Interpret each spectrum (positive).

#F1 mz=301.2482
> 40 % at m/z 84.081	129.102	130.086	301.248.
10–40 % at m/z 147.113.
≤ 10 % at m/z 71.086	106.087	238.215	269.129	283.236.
[M+H]+ of C16H32N2O3; best candidate, uncertain: Lys-C10:0, CCCCCCCCCC(=O)NC(CCCCN)C(=O)O. Confidence 0.65. Retention time: 5.1 min.
Candidates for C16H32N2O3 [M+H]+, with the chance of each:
Lys-C10:0, CCCCCCCCCC(=O)NC(CCCCN)C(=O)O 0.65
not listed 0.35
Peaks:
84.081: C5H10N+
129.102: C6H13N2O+
130.086: C6H12NO2+
147.113: C6H15N2O2+
301.248: C16H33N2O3+ precursor

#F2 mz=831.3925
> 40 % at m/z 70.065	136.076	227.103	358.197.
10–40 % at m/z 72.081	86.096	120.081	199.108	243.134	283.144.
C43H55N6O11+; most likely C43H54N6O11 as [M+H]+. No structure assigned. Class: Polypeptides. Confidence 0.80. Retention time: 4.7 min.
Candidates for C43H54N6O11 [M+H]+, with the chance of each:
CC(C)CC(NC(=O)C(CCC(=O)O)NC(=O)C1CCCN1C(=O)C(Cc1ccc(O)cc1)NC(=O)C(Cc1ccccc1)NC(=O)C(N)Cc1ccc(O)cc1)C(=O)O 0.39
not listed 0.61
Peaks:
70.065: C4H8N+
72.081: C4H10N+
86.096: C5H12N+
120.081: C8H10N+
136.076: C8H10NO+
199.108: C9H15N2O3+
227.103: C10H15N2O4+
243.134: C11H19N2O4+
283.144: C17H19N2O2+
358.197: C16H28N3O6+

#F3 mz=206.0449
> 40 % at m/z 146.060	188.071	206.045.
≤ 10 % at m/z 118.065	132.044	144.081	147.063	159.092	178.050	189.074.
Ion formula probably C10H8NO4+. Retention time: 5.1 min.

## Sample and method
Source given for the study: food fermentation metagenome
Mass spectrometer: Q Exactive
Preparation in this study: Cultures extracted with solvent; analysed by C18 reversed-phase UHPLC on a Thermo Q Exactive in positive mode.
Method: C18 RP-UHPLC positive, Q Exactive
Study: cheese cultures - Jan 2018
MassIVE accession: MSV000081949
